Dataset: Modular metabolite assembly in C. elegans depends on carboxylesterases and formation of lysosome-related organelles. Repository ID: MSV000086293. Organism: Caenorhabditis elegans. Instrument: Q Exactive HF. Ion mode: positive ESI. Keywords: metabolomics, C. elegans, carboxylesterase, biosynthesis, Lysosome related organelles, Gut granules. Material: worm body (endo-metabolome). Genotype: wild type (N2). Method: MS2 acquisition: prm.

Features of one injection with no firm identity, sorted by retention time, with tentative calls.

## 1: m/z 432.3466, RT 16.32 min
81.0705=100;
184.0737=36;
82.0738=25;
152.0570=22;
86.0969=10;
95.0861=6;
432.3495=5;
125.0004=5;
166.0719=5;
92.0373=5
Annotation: Fragments with one fitting formula: 95.0861 C7H11+, 86.0969 C5H12N+, 81.0705 C6H9+.

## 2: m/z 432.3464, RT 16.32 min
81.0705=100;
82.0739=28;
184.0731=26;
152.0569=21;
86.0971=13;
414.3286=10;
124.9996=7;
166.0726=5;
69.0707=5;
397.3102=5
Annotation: Ion formula probably C27H46NO3+. A better scan would help confirm this.
Peak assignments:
- 397.3102 C27H41O2+
- 86.0971 C5H12N+
- 81.0705 C6H9+
- 69.0707 C5H9+

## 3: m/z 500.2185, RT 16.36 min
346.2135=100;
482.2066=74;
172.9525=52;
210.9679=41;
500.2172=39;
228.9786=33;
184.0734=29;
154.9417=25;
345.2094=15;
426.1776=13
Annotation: Unassigned.

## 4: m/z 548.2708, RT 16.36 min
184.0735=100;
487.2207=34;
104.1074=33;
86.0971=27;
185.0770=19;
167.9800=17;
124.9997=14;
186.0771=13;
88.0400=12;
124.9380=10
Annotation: Fragments with one fitting formula: 104.1074 C5H14NO+, 88.0400 C3H6NO2+, 86.0971 C5H12N+. Commonly read as 104.1074 (choline), though other structures fit.

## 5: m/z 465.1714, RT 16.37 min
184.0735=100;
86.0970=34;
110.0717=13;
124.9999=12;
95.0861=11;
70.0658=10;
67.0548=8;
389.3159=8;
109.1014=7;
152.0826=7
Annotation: Fragments with one fitting formula: 152.0826 C7H10N3O+, 110.0717 C5H8N3+, 109.1014 C8H13+, 95.0861 C7H11+, 86.0970 C5H12N+, 70.0658 C4H8N+, 67.0548 C5H7+.

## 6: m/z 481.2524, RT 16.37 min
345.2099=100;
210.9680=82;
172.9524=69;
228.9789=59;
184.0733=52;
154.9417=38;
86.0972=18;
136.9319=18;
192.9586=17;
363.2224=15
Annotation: Fragments with one fitting formula: 86.0972 C5H12N+.

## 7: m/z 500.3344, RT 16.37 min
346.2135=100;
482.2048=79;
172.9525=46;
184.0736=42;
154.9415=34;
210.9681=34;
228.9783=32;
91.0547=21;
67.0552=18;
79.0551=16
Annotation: Fragments with one fitting formula: 91.0547 C7H7+. Commonly read as 91.0547 (benzyl or tropylium), though other structures fit.

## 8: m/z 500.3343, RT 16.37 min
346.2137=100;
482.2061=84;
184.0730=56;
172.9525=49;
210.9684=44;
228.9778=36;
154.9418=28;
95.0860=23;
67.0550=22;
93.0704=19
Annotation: Fragments with one fitting formula: 95.0860 C7H11+, 93.0704 C7H9+, 67.0550 C5H7+.
